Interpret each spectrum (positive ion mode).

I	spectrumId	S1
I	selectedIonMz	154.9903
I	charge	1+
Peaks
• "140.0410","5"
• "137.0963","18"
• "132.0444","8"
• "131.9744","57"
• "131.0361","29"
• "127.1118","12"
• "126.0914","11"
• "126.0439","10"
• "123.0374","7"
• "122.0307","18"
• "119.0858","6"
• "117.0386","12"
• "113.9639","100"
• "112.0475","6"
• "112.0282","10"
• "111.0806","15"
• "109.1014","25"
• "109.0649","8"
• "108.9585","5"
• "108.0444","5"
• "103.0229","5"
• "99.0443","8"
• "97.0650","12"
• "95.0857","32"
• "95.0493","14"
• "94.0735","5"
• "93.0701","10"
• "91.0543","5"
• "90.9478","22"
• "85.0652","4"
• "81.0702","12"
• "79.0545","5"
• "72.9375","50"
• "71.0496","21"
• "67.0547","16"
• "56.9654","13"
Probably not a sample metabolite as such: iron adduct ion, FeC4H7N2O+. (p = 0.95). tR 2.0 min.

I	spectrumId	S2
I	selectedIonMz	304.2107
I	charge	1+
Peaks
• "269.1383","74"
• "268.0777","18"
• "259.1545","49" "C13H23O5+"
• "259.0732","17"
• "251.1281","51"
• "241.1438","97" "C13H21O4+"
• "233.1179","34"
• "223.1333","100" "C13H19O3+"
• "205.1228","59" "C13H17O2+"
• "191.1064","14" "C12H15O2+"
• "187.1123","15" "C13H15O+"
• "187.0966","18" "C9H15O4+"
• "183.1025","22"
• "179.0706","63"
• "177.1271","14" "C12H17O+"
• "169.0861","14"
• "163.1121","21" "C11H15O+"
• "151.0756","16" "C9H11O2+"
• "151.0394","75" "C8H7O3+"
• "141.0917","26" "C8H13O2+"
• "139.0750","20" "C8H11O2+"
• "137.0599","42" "C8H9O2+"
• "135.0806","14"
• "127.0756","17" "C7H11O2+"
• "125.0601","28" "C7H9O2+"
• "123.0807","28"
• "121.1013","18"
• "119.0857","17" "C9H11+"
• "111.0805","23" "C7H11O+"
• "109.0648","36" "C7H9O+"
• "107.0857","16" "C8H11+"
• "101.0599","23" "C5H9O2+"
• "99.0443","64" "C5H7O2+"
• "97.0649","28" "C6H9O+"
• "95.0494","23" "C6H7O+"
• "93.0700","16" "C7H9+"
Ion formula probably C15H30NO5+. A better scan would help confirm this. (p = 0.73). tR 2.1 min.

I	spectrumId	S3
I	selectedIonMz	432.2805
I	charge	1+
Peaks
• "416.2586","1"
• "415.2546","16" "C18H39O10+"
• "371.2280","1"
• "327.2005","2"
• "283.1753","2"
• "221.1388","3"
• "177.1124","18" "C8H17O4+ (*CCOCCOCCOCCO)"
• "134.0894","1"
• "133.0860","64"
• "131.0706","2"
• "107.0703","3"
• "90.0631","1"
• "89.0599","100" "C4H9O2+ (*CCOCCO)"
• "87.0442","5" "C4H7O2+"
• "73.0653","1"
Likely Nonaethylene glycol, OCCOCCOCCOCCOCCOCCOCCOCCOCCO (C18H38O10, [M+NH4]+). (p = 0.88). tR 2.1 min.
Candidates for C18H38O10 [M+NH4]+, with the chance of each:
- 0.88 Nonaethylene glycol, OCCOCCOCCOCCOCCOCCOCCOCCOCCO
- 0.12 something else

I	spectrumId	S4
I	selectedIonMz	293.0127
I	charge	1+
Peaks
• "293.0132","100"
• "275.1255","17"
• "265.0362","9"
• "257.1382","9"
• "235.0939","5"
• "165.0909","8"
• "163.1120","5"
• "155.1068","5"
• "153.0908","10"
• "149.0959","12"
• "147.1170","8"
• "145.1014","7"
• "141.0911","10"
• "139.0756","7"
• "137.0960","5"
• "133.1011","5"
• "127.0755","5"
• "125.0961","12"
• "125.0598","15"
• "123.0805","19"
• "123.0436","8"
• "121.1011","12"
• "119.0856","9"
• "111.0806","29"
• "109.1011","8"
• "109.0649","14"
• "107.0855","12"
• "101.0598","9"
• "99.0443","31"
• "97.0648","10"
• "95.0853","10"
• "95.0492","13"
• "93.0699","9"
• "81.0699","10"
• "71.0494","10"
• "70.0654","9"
The ion is C9H10N4NaO2S2+. This ion alone may not settle the call. tR 2.1 min.

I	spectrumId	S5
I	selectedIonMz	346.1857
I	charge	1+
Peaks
• "283.1534","2"
• "275.1288","1"
• "265.1434","2"
• "257.1169","1"
• "233.1172","2"
• "233.0812","2"
• "215.1069","4" "C14H15O2+"
• "215.0728","1"
• "211.0765","1"
• "197.0963","2"
• "185.0958","2"
• "173.0600","5" "C11H9O2+"
• "150.0992","1"
• "149.0963","39" "C10H13O+"
• "149.0604","2"
• "145.0497","6" "C6H9O4+"
• "137.0598","2"
• "131.0491","1"
• "127.0390","5" "C6H7O3+"
• "109.0285","2"
• "108.0525","2"
• "107.0492","100" "C7H7O+"
• "99.0441","2"
• "97.0285","5" "C5H5O2+"
• "91.0391","1"
• "85.0286","18" "C4H5O2+"
• "69.0339","2"
• "61.0289","1"
• "55.0548","2"
Likely Rhododendrin, CC(CCc1ccc(O)cc1)OC1OC(CO)C(O)C(O)C1O or a close isomer (C16H24O7, [M+NH4]+). (p = 0.70). tR 2.1 min.
Candidates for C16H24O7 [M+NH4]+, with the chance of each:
- 0.70 Rhododendrin, CC(CCc1ccc(O)cc1)OC1OC(CO)C(O)C(O)C1O
- 0.06 CC(O)CCc1ccc(OC2OC(CO)C(O)C(O)C2O)cc1
- 0.24 something else

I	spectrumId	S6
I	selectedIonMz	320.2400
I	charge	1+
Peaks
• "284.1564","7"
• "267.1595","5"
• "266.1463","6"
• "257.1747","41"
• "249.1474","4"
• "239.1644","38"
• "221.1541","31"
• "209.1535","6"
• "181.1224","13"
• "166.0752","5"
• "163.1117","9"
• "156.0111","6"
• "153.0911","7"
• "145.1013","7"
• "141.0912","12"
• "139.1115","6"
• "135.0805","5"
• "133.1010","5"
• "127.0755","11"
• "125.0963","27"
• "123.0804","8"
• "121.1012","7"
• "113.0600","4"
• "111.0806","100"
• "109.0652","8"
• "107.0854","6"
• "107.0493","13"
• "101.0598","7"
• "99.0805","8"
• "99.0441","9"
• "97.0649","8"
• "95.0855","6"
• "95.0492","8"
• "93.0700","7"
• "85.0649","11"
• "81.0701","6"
Low-mass fragments fit 145.1013 C11H13+, 111.0806 C7H11O+, 109.0652 C7H9O+, 107.0854 C8H11+, 107.0493 C7H7O+, 101.0598 C5H9O2+, 97.0649 C6H9O+, 95.0855 C7H11+, 95.0492 C6H7O+, 93.0700 C7H9+, 85.0649 C5H9O+, 81.0701 C6H9+. tR 2.1 min.

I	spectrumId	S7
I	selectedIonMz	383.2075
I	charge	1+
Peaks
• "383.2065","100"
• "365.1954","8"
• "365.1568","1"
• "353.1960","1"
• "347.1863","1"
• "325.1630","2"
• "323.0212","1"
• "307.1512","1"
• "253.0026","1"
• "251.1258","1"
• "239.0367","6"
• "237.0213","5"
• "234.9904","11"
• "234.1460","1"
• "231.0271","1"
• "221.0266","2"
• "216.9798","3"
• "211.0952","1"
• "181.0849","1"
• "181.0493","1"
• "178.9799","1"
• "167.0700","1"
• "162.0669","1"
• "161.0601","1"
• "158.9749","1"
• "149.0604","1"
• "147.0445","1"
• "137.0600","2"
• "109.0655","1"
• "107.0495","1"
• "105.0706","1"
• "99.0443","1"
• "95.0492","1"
Ion formula probably C20H31O7+. A better scan would help confirm this. tR 2.1 min.

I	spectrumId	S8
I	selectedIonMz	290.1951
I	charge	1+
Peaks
• "273.1335","24"
• "255.1583","26" "C14H23O4+"
• "255.1229","84"
• "237.1479","25" "C14H21O3+"
• "237.1124","100"
• "227.1632","26" "C13H23O3+"
• "209.1540","75" "C13H21O2+"
• "209.1180","42" "C12H17O3+"
• "202.1081","37" "C9H16NO4+"
• "195.1018","62" "C11H15O3+"
• "193.0625","23"
• "191.1436","26" "C13H19O+"
• "184.0571","21"
• "173.1323","26" "C13H17+"
• "169.0852","29"
• "167.1068","19"
• "154.1229","22" "C9H16NO+"
• "153.0913","39" "C9H13O2+"
• "149.0961","24" "C10H13O+"
• "143.0943","31"
• "135.0804","21"
• "133.1013","29"
• "127.0755","40" "C7H11O2+"
• "125.0960","20"
• "125.0597","26" "C7H9O2+"
• "123.1170","23" "C9H15+"
• "123.0807","25"
• "109.0649","28" "C7H9O+"
• "107.0493","26" "C7H7O+"
• "99.0442","62" "C5H7O2+"
• "95.0856","23" "C7H11+"
• "95.0492","20" "C6H7O+"
• "93.0700","23" "C7H9+"
• "85.0650","22" "C5H9O+"
• "81.0701","32" "C6H9+"
• "71.0496","22" "C4H7O+"
Ion formula probably C14H28NO5+. (p = 0.84). tR 2.1 min.

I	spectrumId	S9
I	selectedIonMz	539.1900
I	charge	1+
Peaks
• "539.1892","100" "precursor"
• "323.1451","2"
• "295.1526","2" "C14H24NaO5+"
• "293.0116","1"
• "283.1533","2"
• "281.1359","19" "C13H22NaO5+"
• "271.0319","8"
• "269.1674","2"
• "269.1360","6" "C12H22NaO5+"
• "269.1017","1"
• "268.1601","13"
• "268.1299","2"
• "267.1570","26" "C13H24NaO4+"
• "267.1212","6" "C12H20NaO5+"
• "181.0497","7" "C9H9O4+"
• "175.0370","45" "C8H8NaO3+"
• "168.8129","1"
• "156.0114","9"
• "140.0681","2"
• "138.9506","1"
• "123.0445","1"
• "100.9974","1"
• "99.8743","1"
• "91.0172","1"
• "84.9945","1"
Tentatively COc1cc(C(O)C(CO)Oc2ccc(C(O)C(CO)c3ccc(O)c(OC)c3)cc2OC)ccc1O or a related isomer (C27H32O10, [M+Na]+). This ion alone may not settle the call. (p = 0.52). tR 2.1 min.

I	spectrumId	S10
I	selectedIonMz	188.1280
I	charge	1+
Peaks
• "171.1211","5"
• "171.1020","6" "C9H15O3+"
• "170.1177","100" "C9H16NO2+"
• "170.0602","4"
• "169.0862","3"
• "161.0964","4"
• "153.0912","27" "C9H13O2+"
• "152.1071","9" "C9H14NO+"
• "144.0439","4"
• "142.1228","20" "C8H16NO+"
• "141.0911","9" "C8H13O2+"
• "135.0805","33"
• "129.0701","8"
• "127.0749","5" "C7H11O2+"
• "125.0962","44"
• "124.1122","14" "C8H14N+"
• "124.0838","4"
• "123.0805","20"
• "111.0805","7" "C7H11O+"
• "109.1016","5" "C8H13+"
• "109.0649","3"
• "107.0856","35" "C8H11+"
• "105.0701","4"
• "99.0806","3"
• "97.1013","29" "C7H13+"
• "97.0648","6" "C6H9O+"
• "95.0856","11" "C7H11+"
• "93.0701","11" "C7H9+"
• "88.0217","3"
• "83.0858","19" "C6H11+"
• "81.0701","15" "C6H9+"
• "79.0545","10" "C6H7+"
• "69.0703","4"
• "67.0547","8" "C5H7+"
• "56.9653","4"
• "55.0548","10" "C4H7+"
Tentatively 9-amino-9-oxononanoic acid, NC(=O)CCCCCCCC(=O)O (C9H17NO3, [M+H]+). (p = 0.50). tR 2.2 min.
Candidates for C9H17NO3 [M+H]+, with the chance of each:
- 0.50 9-amino-9-oxononanoic acid, NC(=O)CCCCCCCC(=O)O
- 0.07 8-amino-7-oxononanoic acid, CC(N)C(=O)CCCCCC(=O)O
- 0.05 8-amino-2-methyl-8-oxooctanoic acid, CC(CCCCCC(N)=O)C(=O)O
- 0.38 something else

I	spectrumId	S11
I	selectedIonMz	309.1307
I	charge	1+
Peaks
• "309.1303","100" "precursor"
• "291.1947","3"
• "291.1573","5"
• "291.1208","5" "C14H20NaO5+"
• "277.1051","4" "C13H18NaO5+"
• "267.1556","4"
• "265.1419","3" "C13H22NaO4+"
• "251.1263","5" "C12H20NaO4+"
• "247.1307","14" "C13H20NaO3+"
• "223.1335","3" "C13H19O3+"
• "205.1224","3" "C13H17O2+"
• "204.0757","3" "C10H13NaO3+•"
• "202.1074","2"
• "165.0910","3" "C10H13O2+"
• "163.1121","4" "C11H15O+"
• "149.0965","3" "C10H13O+"
• "145.1013","3" "C11H13+"
• "143.0945","3"
• "141.0910","2" "C8H13O2+"
• "139.0752","4" "C8H11O2+"
• "137.0598","3" "C8H9O2+"
• "135.0805","3"
• "127.0756","3" "C7H11O2+"
• "125.0964","5"
• "123.0807","7"
• "121.1012","3"
• "121.0650","2" "C8H9O+"
• "109.0650","8" "C7H9O+"
• "107.0857","3" "C8H11+"
• "99.0443","6" "C5H7O2+"
• "95.0858","4" "C7H11+"
• "95.0492","4" "C6H7O+"
• "93.0702","4" "C7H9+"
• "85.0650","3" "C5H9O+"
• "81.0701","4" "C6H9+"
• "71.0496","3" "C4H7O+"
C14H22NaO6+; most likely C14H22O6 as [M+Na]+. No structure assigned. (p = 0.88). tR 2.2 min.

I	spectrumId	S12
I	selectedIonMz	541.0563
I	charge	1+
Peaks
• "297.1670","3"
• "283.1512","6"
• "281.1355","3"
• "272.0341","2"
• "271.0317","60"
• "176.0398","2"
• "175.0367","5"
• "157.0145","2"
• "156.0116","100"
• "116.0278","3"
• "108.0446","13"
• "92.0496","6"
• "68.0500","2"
Possibly a dimer of the ion at 271.0317. Low-mass fragments fit 108.0446 C6H6NO+, 92.0496 C6H6N+. tR 2.2 min.

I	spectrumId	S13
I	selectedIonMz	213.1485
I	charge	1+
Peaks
• "195.1382","22" "C12H19O2+"
• "195.1021","44"
• "177.1276","52" "C12H17O+"
• "177.0915","24"
• "169.0862","32" "C9H13O3+"
• "167.0706","100"
• "163.0757","31"
• "159.1171","59" "C12H15+"
• "155.1069","67" "C9H15O2+"
• "155.0709","14" "C8H11O3+"
• "154.0946","24"
• "153.0913","69" "C9H13O2+"
• "149.0964","24" "C10H13O+"
• "137.0962","83" "C9H13O+"
• "135.1169","66" "C10H15+"
• "135.0806","32"
• "133.1012","25"
• "131.0858","15" "C10H11+"
• "125.0963","25"
• "125.0600","15" "C7H9O2+"
• "123.0805","14"
• "121.1011","17"
• "119.0856","41" "C9H11+"
• "111.0805","19" "C7H11O+"
• "109.1014","32" "C8H13+"
• "109.0649","26" "C7H9O+"
• "107.0857","45" "C8H11+"
• "107.0493","43" "C7H7O+"
• "99.0442","52" "C5H7O2+"
• "97.0648","24" "C6H9O+"
• "95.0857","58" "C7H11+"
• "95.0492","15" "C6H7O+"
• "93.0700","50" "C7H9+"
• "85.0651","19" "C5H9O+"
• "81.0701","16" "C6H9+"
• "71.0495","42" "C4H7O+"
C12H21O3+; most likely C12H20O3 as [M+H]+. No structure assigned. (p = 0.98). tR 2.2 min.

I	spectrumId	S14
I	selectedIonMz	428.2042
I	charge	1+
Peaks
• "428.2029","21" "precursor"
• "410.1921","6" "C17H33NO8P+"
• "245.1387","2"
• "189.1121","2"
• "185.0767","2"
• "184.0734","100" "C5H15NO4P+"
• "125.0958","3"
• "124.9999","4" "C2H6O4P+"
• "105.1105","2"
• "104.1070","94" "C5H14NO+"
• "86.0965","17" "C5H12N+"
• "60.0812","5" "C3H10N+"
Probably LPC 9:1;O2, C17H34NO9P, as [M+H]+. (p = 0.78). tR 2.2 min.

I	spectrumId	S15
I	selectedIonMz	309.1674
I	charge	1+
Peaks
• "309.1670","100" "precursor"
• "291.1582","5" "C15H24NaO4+"
• "291.1210","3"
• "268.1597","3"
• "267.1566","11" "C13H24NaO4+"
• "251.1257","7" "C12H20NaO4+"
• "247.1305","3" "C13H20NaO3+"
• "235.0925","3"
• "234.0863","27"
• "202.1074","3"
• "177.0074","3"
• "165.0911","3" "C10H13O2+"
• "163.1118","3" "C11H15O+"
• "158.9963","4"
• "145.1012","3" "C11H13+"
• "143.0944","3"
• "137.0962","3" "C9H13O+"
• "135.0802","3"
• "127.0753","3" "C7H11O2+"
• "125.0960","4"
• "125.0598","3" "C7H9O2+"
• "123.1170","3" "C9H15+"
• "123.0805","5"
• "119.0857","3" "C9H11+"
• "116.9858","4"
• "111.0805","4" "C7H11O+"
• "109.0647","6" "C7H9O+"
• "107.0856","4" "C8H11+"
• "99.0441","5" "C5H7O2+"
• "98.9752","4"
• "97.0649","3" "C6H9O+"
• "95.0855","3" "C7H11+"
• "95.0491","4" "C6H7O+"
• "85.0647","4" "C5H9O+"
• "81.0701","3" "C6H9+"
• "71.0495","3" "C4H7O+"
C15H26NaO5+; most likely C15H26O5 as [M+Na]+. No structure assigned. (p = 0.74). tR 2.2 min.

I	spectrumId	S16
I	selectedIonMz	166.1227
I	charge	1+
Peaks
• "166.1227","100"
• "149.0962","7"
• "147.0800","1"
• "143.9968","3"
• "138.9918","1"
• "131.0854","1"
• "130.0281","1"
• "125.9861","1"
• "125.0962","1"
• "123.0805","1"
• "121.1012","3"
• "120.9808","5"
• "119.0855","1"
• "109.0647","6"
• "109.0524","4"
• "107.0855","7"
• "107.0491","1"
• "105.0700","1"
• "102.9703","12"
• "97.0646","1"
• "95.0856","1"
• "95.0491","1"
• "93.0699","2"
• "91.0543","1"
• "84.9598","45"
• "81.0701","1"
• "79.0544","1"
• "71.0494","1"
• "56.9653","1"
The ion is C10H16NO+. tR 2.2 min.

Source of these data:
Source: Homo sapiens
Mass spectrometer: Q Exactive
Extract: ethanol-water (9:1)
Method: C18 positive ESI, Q Exactive
Clinical group: healthy
Material: nasal cavity
Title: Amerindians UrbanizationGradient
Accession: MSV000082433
